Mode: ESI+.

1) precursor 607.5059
55.0537 : 45 C4H7+
57.0694 : 39 C4H9+
67.0536 : 77 C5H7+
69.0328 : 57 C4H5O+
69.0692 : 58 C5H9+
79.0534 : 60 C6H7+
81.0691 : 84 C6H9+
83.0847 : 42 C6H11+
91.0534 : 41 C7H7+
93.0690 : 67 C7H9+
95.0846 : 77 C7H11+
97.0639 : 48 C6H9O+
97.1003 : 27 C7H13+
107.0846 : 38 C8H11+
109.1002 : 36 C8H13+
121.1002 : 42 C9H13+
135.1158 : 29 C10H15+
279.2671 : 100 C19H35O+
ID: Best ion formula, uncertain: C41H67O3+. It comes off at 808 s.

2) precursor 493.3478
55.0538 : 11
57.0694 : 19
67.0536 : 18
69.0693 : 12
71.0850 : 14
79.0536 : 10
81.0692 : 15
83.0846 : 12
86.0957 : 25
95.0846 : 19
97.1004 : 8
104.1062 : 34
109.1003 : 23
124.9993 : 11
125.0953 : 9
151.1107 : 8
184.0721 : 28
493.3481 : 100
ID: Fragments with one fitting formula: 151.1107 C10H15O+, 125.0953 C8H13O+, 109.1003 C8H13+, 104.1062 C5H14NO+, 97.1004 C7H13+, 95.0846 C7H11+, 86.0957 C5H12N+, 83.0846 C6H11+, 81.0692 C6H9+, 79.0536 C6H7+, 71.0850 C5H11+, 69.0693 C5H9+, 67.0536 C5H7+, 57.0694 C4H9+, 55.0538 C4H7+. It comes off at 809 s.

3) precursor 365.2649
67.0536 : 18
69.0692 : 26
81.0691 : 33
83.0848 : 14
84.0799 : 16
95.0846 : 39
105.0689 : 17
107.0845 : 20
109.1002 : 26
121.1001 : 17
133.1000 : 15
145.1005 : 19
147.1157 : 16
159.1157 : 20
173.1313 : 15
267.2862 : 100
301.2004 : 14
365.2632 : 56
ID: Fragments with one fitting formula: 159.1157 C12H15+, 147.1157 C11H15+, 145.1005 C11H13+, 133.1000 C10H13+, 121.1001 C9H13+, 109.1002 C8H13+, 107.0845 C8H11+, 105.0689 C8H9+, 95.0846 C7H11+, 84.0799 C5H10N+, 83.0848 C6H11+, 81.0691 C6H9+, 69.0692 C5H9+, 67.0536 C5H7+. It comes off at 811 s.

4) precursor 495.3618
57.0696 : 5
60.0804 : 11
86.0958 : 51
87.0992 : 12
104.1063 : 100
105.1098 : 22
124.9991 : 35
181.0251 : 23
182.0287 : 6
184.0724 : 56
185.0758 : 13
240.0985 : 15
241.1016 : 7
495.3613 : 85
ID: Fragments with one fitting formula: 104.1063 C5H14NO+, 86.0958 C5H12N+, 60.0804 C3H10N+. It comes off at 811 s.

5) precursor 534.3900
60.0803 : 5 C3H10N+
86.0957 : 13 C5H12N+
104.1062 : 100 C5H14NO+
124.9989 : 7 C2H6O4P+
184.0725 : 19 C5H15NO4P+
534.3910 : 12 precursor
ID: Probably LPC O-20:2, C28H56NO6P, as [M+H]+. (p = 0.85). It comes off at 823 s.

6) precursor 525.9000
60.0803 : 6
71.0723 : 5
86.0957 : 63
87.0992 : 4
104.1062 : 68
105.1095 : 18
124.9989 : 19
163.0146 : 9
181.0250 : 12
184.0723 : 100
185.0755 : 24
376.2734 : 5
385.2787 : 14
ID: Fragments with one fitting formula: 104.1062 C5H14NO+, 86.0957 C5H12N+, 60.0803 C3H10N+. It comes off at 831 s.

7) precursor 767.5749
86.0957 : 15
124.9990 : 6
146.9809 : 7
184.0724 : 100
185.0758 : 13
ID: Ion formula C44H81NO7P+; adduct and structure open. Class: Glycerophospholipids. The selected precursor is its M+1 isotope peak. (p = 0.98). It comes off at 844 s.

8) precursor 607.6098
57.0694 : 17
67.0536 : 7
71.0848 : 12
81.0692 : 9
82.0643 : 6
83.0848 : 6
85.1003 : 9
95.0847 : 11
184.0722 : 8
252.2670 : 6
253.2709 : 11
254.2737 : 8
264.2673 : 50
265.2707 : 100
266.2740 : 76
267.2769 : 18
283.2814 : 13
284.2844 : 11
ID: Fragments with one fitting formula: 95.0847 C7H11+, 85.1003 C6H13+, 83.0848 C6H11+, 82.0643 C5H8N+, 81.0692 C6H9+, 71.0848 C5H11+, 67.0536 C5H7+, 57.0694 C4H9+. It comes off at 851 s.

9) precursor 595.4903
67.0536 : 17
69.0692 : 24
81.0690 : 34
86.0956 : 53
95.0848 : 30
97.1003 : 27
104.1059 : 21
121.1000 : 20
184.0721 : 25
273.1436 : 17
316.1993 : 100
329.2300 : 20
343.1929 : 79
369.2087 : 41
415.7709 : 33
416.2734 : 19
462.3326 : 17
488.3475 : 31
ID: Fragments with one fitting formula: 121.1000 C9H13+, 104.1059 C5H14NO+, 97.1003 C7H13+, 95.0848 C7H11+, 86.0956 C5H12N+, 81.0690 C6H9+, 69.0692 C5H9+, 67.0536 C5H7+. It comes off at 851 s.

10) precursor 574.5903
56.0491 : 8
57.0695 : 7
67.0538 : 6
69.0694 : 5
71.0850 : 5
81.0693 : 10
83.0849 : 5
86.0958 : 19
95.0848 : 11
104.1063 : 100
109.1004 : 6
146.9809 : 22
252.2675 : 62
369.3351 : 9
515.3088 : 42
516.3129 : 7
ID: Fragments with one fitting formula: 109.1004 C8H13+, 104.1063 C5H14NO+, 95.0848 C7H11+, 86.0958 C5H12N+, 83.0849 C6H11+, 81.0693 C6H9+, 71.0850 C5H11+, 67.0538 C5H7+, 57.0695 C4H9+, 56.0491 C3H6N+. It comes off at 852 s.

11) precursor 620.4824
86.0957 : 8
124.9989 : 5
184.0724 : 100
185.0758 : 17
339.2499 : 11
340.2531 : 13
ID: [M+H]+ of SM 28:1;O2, C33H67N2O6P. The selected precursor is its M+1 isotope peak. (p = 0.91). It comes off at 853 s.

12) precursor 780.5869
71.0723 : 6
86.0957 : 45 C5H12N+
104.1061 : 7 C5H14NO+
124.9990 : 14 C2H6O4P+
163.0146 : 8 C5H8O4P+
184.0724 : 100 C5H15NO4P+
478.3298 : 7
504.3445 : 8
505.3479 : 5
ID: Ion formula C45H83NO7P+; adduct and structure open. Class: Glycerophospholipids. This scan alone may not settle the call. (p = 0.97). It comes off at 871 s.

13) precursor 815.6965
55.0537 : 31 C4H7+
57.0330 : 9 C3H5O+
57.0693 : 28 C4H9+
69.0692 : 42 C5H9+
71.0722 : 13
71.0848 : 19 C5H11+
81.0691 : 8 C6H9+
83.0847 : 41 C6H11+
85.1004 : 12 C6H13+
86.0956 : 100 C5H12N+
95.0847 : 8 C7H11+
97.1003 : 33 C7H13+
111.1159 : 14 C8H15+
146.9807 : 100
184.0724 : 85 C5H15NO4P+
611.5389 : 10
633.5220 : 32
757.5145 : 30
ID: Best ion formula, uncertain: C47H96N2O6P+. (p = 0.74). It comes off at 878 s.

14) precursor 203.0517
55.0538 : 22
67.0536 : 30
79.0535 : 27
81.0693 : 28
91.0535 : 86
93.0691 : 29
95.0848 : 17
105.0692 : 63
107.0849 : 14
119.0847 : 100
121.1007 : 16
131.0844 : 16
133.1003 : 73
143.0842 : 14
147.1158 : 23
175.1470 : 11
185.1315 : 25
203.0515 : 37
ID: Best ion formula, uncertain: C6H12NaO6+. The call may need more than this one scan. Much of the strong signal is not assigned to this ion. It comes off at 886 s.

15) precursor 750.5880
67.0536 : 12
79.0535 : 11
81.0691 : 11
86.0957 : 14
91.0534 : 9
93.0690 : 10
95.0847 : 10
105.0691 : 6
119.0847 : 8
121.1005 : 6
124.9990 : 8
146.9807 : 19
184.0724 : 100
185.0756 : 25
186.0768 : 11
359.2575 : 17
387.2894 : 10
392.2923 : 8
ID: Fragments with one fitting formula: 121.1005 C9H13+, 119.0847 C9H11+, 105.0691 C8H9+, 95.0847 C7H11+, 93.0690 C7H9+, 91.0534 C7H7+, 86.0957 C5H12N+, 81.0691 C6H9+, 79.0535 C6H7+, 67.0536 C5H7+. It comes off at 890 s.

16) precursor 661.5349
55.0537 : 12 C4H7+
57.0694 : 62 C4H9+
69.0693 : 10 C5H9+
71.0485 : 17 C4H7O+
71.0849 : 47 C5H11+
73.0641 : 13 C4H9O+
83.0849 : 15 C6H11+
85.1004 : 32 C6H13+
89.0589 : 100
95.0847 : 14 C7H11+
97.1003 : 12 C7H13+
133.0850 : 34
144.0757 : 11
166.0889 : 10
177.1113 : 15
383.3134 : 30 C23H43O4+
405.2956 : 20 C23H42NaO4+
661.5347 : 74 precursor
ID: Best ion formula, uncertain: C39H74NaO6+. The call may need more than this one scan. (p = 0.69). It comes off at 891 s.

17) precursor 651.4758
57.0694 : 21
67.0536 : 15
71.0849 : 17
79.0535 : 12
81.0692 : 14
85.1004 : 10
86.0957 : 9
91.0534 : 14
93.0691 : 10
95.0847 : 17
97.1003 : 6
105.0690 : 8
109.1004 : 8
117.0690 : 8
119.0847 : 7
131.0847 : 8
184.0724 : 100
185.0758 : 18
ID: Fragments with one fitting formula: 131.0847 C10H11+, 119.0847 C9H11+, 117.0690 C9H9+, 109.1004 C8H13+, 105.0690 C8H9+, 97.1003 C7H13+, 95.0847 C7H11+, 93.0691 C7H9+, 91.0534 C7H7+, 86.0957 C5H12N+, 85.1004 C6H13+, 81.0692 C6H9+, 79.0535 C6H7+, 71.0849 C5H11+, 67.0536 C5H7+, 57.0694 C4H9+. It comes off at 894 s.

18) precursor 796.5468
86.0956 : 19 C5H12N+
95.0850 : 4 C7H11+
104.1063 : 4 C5H14NO+
124.9989 : 9 C2H6O4P+
146.9804 : 5
184.0724 : 100 C5H15NO4P+
185.0755 : 19
186.0768 : 7
343.1936 : 9
ID: Likely formula C44H78NO9P ([M+H]+, ion C44H79NO9P+). Class: Glycerophospholipids. (p = 0.78). It comes off at 912 s.

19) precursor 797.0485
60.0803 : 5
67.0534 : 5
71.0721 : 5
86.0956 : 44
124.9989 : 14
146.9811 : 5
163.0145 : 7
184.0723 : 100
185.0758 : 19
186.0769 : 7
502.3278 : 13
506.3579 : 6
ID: Fragments with one fitting formula: 86.0956 C5H12N+, 67.0534 C5H7+, 60.0803 C3H10N+. It comes off at 914 s.

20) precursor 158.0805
55.0539 : 12 C4H7+
56.0490 : 22 C3H6N+
58.0647 : 15 C3H8N+
70.0646 : 35 C4H8N+ loss of C3H4O3
81.0329 : 16 C5H5O+ loss of C2H7NO2
83.0488 : 11 C5H7O+ loss of C2H5NO2
84.0438 : 19 C4H6NO+ loss of C3H6O2
84.0800 : 13 C5H10N+ loss of C2H2O3
84.9589 : 37
86.0595 : 11 C4H8NO+ loss of C3H4O2
98.0593 : 48 C5H8NO+ loss of C2H4O2
100.0749 : 16 C5H10NO+ loss of C2H2O2
102.0543 : 18 C4H8NO2+ loss of C3H4O
102.0908 : 12 C5H12NO+ loss of C2O2
112.0748 : 33 C6H10NO+ loss of CH2O2
112.1112 : 11
143.0830 : 31
158.0802 : 100 precursor
ID: Likely formula C7H11NO3 ([M+H]+, ion C7H12NO3+). (p = 0.71). It comes off at 933 s.

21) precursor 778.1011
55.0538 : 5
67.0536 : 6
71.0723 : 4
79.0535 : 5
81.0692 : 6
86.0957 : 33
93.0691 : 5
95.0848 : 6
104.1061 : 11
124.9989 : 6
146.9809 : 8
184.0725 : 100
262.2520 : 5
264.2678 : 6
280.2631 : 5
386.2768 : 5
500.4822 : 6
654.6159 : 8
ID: Fragments with one fitting formula: 104.1061 C5H14NO+, 95.0848 C7H11+, 86.0957 C5H12N+, 81.0692 C6H9+, 67.0536 C5H7+. It comes off at 953 s.

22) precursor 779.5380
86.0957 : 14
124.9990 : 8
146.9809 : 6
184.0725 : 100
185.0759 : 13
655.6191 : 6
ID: Probably PC 36:6, C44H76NO8P, as [M+H]+. The selected precursor is its M+1 isotope peak. (p = 0.73). It comes off at 959 s.

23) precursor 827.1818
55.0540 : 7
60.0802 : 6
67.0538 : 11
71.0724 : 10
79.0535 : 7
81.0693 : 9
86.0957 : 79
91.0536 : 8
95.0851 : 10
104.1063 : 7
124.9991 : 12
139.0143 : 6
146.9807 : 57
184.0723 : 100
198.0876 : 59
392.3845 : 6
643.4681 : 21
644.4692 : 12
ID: Fragments with one fitting formula: 104.1063 C5H14NO+, 95.0851 C7H11+, 91.0536 C7H7+, 86.0957 C5H12N+, 81.0693 C6H9+, 79.0535 C6H7+, 67.0538 C5H7+, 60.0802 C3H10N+, 55.0540 C4H7+. It comes off at 966 s.

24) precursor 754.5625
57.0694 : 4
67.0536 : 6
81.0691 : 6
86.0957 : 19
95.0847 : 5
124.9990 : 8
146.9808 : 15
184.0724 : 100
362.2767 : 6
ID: Fragments with one fitting formula: 95.0847 C7H11+, 86.0957 C5H12N+, 81.0691 C6H9+, 67.0536 C5H7+. It comes off at 979 s.

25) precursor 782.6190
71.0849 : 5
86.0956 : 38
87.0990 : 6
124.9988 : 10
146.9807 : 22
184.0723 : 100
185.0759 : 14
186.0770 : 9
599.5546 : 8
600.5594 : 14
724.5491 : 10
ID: Best ion formula, uncertain: C43H87N2NaO6P+. The selected precursor is its M+1 isotope peak. (p = 0.64). It comes off at 980 s.

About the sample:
Source: Homo sapiens
Acquired on: Orbitrap Fusion Lumos
Sample metadata: group: suite 2 material A; extract: cold ethanol protein precipitation; method: C18 HSS T3, positive mode; material: plasma (NIST RM 8231 suite)
Title: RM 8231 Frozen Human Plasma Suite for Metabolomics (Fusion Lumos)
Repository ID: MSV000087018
